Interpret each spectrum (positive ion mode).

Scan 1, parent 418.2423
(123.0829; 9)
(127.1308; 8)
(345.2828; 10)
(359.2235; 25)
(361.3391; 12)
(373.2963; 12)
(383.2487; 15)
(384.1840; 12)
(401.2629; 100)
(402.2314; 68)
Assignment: Tentative composition C20H36NO8+. A better scan would help confirm this. Some main peaks are unassigned, so the spectrum may be mixed. Eluted at 99 s.

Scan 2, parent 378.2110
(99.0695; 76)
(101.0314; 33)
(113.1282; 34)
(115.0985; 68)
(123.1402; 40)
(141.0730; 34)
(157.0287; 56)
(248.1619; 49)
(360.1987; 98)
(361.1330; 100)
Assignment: Not annotated. Eluted at 189 s.

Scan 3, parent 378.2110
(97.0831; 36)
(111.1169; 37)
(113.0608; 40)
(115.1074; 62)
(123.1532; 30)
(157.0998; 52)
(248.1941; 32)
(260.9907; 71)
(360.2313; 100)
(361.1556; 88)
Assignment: Small ions: 111.1169 C8H15+. Eluted at 146 s.

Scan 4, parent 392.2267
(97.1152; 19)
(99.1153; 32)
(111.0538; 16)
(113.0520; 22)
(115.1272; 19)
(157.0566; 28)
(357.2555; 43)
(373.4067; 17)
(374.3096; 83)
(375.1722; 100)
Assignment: Tentative composition C18H34NO8+. A better scan would help confirm this. Eluted at 239 s.

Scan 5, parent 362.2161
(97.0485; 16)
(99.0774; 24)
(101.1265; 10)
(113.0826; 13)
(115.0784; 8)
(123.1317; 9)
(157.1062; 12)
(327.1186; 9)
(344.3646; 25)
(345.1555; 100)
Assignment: Ion formula C17H32NO7+; adduct and structure open. A better scan would help confirm this. Some main peaks are unassigned, so the spectrum may be mixed. Eluted at 117 s.

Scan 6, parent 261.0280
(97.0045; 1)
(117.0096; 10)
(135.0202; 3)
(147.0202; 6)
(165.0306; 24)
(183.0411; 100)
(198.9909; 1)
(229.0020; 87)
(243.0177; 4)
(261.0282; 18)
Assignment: Reads as metal adduct ion. Eluted at 149 s.

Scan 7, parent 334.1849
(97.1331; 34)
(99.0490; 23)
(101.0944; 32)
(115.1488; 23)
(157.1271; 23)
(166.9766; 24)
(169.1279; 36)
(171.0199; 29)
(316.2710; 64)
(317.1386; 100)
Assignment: Ion formula C15H28NO7+; adduct and structure open. A better scan would help confirm this. Some main peaks are unassigned, so the spectrum may be mixed. Eluted at 118 s.

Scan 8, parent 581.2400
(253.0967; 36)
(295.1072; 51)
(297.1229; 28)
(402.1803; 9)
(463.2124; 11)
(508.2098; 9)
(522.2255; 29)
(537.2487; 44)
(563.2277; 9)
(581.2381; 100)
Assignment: Ion C33H33N4O6+, likely [M+H]+ of C33H32N4O6; structure open. Class: Tetrapyrroles and derivatives. Eluted at 144 s.
Peak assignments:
- 253.0967 C15H13N2O2+
- 295.1072 C17H15N2O3+
- 297.1229 C17H17N2O3+
- 402.1803 C24H24N3O3+ loss of C9H9NO3
- 463.2124 C29H27N4O2+ loss of C4H6O4
- 508.2098 C32H30NO5+ loss of CH3N3O
- 537.2487 C32H33N4O4+ loss of CO2
- 563.2277 C33H31N4O5+ loss of H2O
- 581.2381 precursor

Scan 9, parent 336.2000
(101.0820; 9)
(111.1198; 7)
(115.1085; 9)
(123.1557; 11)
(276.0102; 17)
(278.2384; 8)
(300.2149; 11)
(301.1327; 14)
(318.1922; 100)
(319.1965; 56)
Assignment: Tentative composition C15H30NO7+. Another ion of the same compound would help confirm this. Eluted at 108 s.

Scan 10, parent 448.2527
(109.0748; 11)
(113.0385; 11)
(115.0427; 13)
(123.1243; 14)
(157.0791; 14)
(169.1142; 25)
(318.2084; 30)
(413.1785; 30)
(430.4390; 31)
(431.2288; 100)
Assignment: Small ions: 113.0385 C9H5+. Eluted at 109 s.

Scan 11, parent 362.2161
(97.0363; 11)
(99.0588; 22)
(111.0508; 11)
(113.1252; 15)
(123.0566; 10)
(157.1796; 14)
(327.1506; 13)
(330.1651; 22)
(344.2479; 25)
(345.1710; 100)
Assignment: Ion formula C17H32NO7+; adduct and structure open. A better scan would help confirm this. Some main peaks are unassigned, so the spectrum may be mixed. Eluted at 147 s.

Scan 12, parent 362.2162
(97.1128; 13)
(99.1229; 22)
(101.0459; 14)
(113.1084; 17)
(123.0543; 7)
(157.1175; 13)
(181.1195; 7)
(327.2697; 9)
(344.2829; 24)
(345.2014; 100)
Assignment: Ion formula C17H32NO7+; adduct and structure open. A better scan would help confirm this. Some main peaks are unassigned, so the spectrum may be mixed. Eluted at 241 s.

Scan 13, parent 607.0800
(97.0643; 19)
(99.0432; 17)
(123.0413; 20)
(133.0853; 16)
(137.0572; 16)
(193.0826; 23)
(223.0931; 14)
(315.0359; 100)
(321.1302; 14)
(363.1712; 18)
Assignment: Small ions: 133.0853 C6H13O3+, 97.0643 C6H9O+. Possible markers: 133.0853 (polyethylene glycol unit). Eluted at 152 s.

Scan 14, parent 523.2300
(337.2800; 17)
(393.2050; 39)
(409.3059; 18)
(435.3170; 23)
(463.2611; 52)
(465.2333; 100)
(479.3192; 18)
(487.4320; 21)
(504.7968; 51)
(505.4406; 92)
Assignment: Tentative composition C28H36NaO8+. A better scan would help confirm this. Eluted at 238 s.

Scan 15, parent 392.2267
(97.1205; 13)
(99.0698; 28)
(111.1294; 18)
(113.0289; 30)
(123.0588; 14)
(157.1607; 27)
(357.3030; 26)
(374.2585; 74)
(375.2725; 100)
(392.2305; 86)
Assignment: Tentative composition C19H30N5O4+. A better scan would help confirm this. Some main peaks are unassigned, so the spectrum may be mixed. Eluted at 97 s.

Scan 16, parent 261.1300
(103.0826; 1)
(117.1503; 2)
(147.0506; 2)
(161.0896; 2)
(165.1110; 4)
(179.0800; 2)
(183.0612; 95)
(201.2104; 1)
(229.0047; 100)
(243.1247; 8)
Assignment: Ion formula C10H22NaO6+; adduct and structure open. Another ion of the same compound would help confirm this. Eluted at 160 s.

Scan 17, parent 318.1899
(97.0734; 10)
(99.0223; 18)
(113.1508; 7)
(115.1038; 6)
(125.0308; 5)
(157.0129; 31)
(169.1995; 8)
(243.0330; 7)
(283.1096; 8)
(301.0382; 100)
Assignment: Ion formula C15H28NO6+; adduct and structure open. A better scan would help confirm this. Some main peaks are unassigned, so the spectrum may be mixed. Eluted at 127 s.

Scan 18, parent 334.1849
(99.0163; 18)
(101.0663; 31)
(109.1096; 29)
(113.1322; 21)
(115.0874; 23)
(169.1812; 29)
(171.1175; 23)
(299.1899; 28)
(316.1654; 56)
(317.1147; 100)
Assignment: Ion formula C15H28NO7+; adduct and structure open. A better scan would help confirm this. Some main peaks are unassigned, so the spectrum may be mixed. Eluted at 209 s.

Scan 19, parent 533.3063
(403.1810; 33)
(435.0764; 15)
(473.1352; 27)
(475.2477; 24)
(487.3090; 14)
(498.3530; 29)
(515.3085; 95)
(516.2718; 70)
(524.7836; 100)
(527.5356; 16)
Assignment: Tentative composition C30H45O8+. A better scan would help confirm this. Some main peaks are unassigned, so the spectrum may be mixed. Eluted at 134 s.

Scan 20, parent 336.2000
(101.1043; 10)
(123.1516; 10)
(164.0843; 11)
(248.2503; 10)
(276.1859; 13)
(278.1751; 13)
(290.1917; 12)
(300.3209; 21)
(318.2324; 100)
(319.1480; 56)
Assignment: Tentative composition C15H30NO7+. A better scan would help confirm this. Eluted at 213 s.

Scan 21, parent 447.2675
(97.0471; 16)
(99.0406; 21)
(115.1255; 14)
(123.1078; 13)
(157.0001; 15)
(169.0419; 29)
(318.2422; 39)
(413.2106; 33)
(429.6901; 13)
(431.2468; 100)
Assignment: Unassigned. Eluted at 123 s.

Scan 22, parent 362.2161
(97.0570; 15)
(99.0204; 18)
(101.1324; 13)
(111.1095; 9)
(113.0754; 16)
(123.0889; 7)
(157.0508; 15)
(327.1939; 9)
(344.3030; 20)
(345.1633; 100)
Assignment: Ion formula C17H32NO7+; adduct and structure open. A better scan would help confirm this. Some main peaks are unassigned, so the spectrum may be mixed. Eluted at 262 s.

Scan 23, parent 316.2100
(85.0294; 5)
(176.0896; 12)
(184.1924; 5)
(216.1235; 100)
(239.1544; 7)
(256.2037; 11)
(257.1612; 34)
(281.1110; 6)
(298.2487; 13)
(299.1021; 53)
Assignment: Tentative composition C16H30NO5+. Eluted at 190 s.

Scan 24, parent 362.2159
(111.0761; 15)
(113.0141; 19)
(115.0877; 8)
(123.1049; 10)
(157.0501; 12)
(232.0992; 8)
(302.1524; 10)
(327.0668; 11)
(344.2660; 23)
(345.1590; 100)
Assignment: Ion formula C17H32NO7+; adduct and structure open. A better scan would help confirm this. Some main peaks are unassigned, so the spectrum may be mixed. Eluted at 209 s.

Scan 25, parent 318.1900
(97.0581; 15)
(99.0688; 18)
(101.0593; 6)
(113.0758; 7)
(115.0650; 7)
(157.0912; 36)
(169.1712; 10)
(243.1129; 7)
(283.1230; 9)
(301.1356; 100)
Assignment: Ion formula C15H28NO6+; adduct and structure open. A better scan would help confirm this. Some main peaks are unassigned, so the spectrum may be mixed. Eluted at 186 s.

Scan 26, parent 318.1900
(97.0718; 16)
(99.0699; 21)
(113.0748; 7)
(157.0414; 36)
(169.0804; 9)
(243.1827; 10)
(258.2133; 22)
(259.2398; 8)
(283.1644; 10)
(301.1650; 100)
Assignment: Tentative composition C15H28NO6+. A better scan would help confirm this. Eluted at 210 s.
Peak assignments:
- 301.1650 C15H25O6+ loss of NH3

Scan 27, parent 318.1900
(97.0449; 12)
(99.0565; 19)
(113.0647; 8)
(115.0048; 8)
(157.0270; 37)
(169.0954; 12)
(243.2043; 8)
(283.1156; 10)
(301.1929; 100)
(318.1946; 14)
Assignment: Ion formula C15H28NO6+; adduct and structure open. A better scan would help confirm this. Some main peaks are unassigned, so the spectrum may be mixed. Eluted at 253 s.

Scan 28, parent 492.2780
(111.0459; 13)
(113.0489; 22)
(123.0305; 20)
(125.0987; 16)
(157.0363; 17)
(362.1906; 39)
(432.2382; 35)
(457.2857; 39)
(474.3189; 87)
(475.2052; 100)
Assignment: Ion formula C23H42NO10+; adduct and structure open. A better scan would help confirm this. Eluted at 130 s.

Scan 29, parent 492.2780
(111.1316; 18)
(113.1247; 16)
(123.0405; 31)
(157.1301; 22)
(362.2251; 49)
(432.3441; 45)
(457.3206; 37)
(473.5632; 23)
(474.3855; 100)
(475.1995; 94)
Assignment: Ion formula C23H42NO10+; adduct and structure open. A better scan would help confirm this. Some main peaks are unassigned, so the spectrum may be mixed. Eluted at 96 s.

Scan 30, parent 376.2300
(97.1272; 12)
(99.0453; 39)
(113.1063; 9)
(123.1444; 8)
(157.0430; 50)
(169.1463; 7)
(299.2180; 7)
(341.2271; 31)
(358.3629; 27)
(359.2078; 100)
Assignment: Tentative composition C18H34NO7+. A better scan would help confirm this. Eluted at 207 s.

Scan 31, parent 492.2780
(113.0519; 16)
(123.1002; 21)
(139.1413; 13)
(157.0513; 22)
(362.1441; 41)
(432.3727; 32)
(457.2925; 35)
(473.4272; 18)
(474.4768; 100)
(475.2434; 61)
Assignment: Ion formula C23H42NO10+; adduct and structure open. A better scan would help confirm this. Eluted at 231 s.

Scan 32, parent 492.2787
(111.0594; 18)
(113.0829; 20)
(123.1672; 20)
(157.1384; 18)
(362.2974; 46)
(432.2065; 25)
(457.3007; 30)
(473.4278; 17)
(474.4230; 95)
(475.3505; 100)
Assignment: Ion formula C23H42NO10+; adduct and structure open. A better scan would help confirm this. Some main peaks are unassigned, so the spectrum may be mixed. Eluted at 193 s.

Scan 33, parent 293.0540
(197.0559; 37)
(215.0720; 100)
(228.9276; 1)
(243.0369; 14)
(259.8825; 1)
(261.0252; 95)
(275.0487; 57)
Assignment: Reads as inorganic or metal-containing ion. A better scan would help confirm this. Eluted at 149 s.

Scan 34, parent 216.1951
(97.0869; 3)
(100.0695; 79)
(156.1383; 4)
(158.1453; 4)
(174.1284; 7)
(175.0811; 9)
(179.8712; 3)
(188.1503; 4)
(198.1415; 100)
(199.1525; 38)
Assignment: Tentative composition C12H26NO2+. Eluted at 202 s.

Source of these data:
Instrument: LTQ Velos ETD
Method: LC-MS/MS lipidomics, positive mode
Run type: pooled QC
Project: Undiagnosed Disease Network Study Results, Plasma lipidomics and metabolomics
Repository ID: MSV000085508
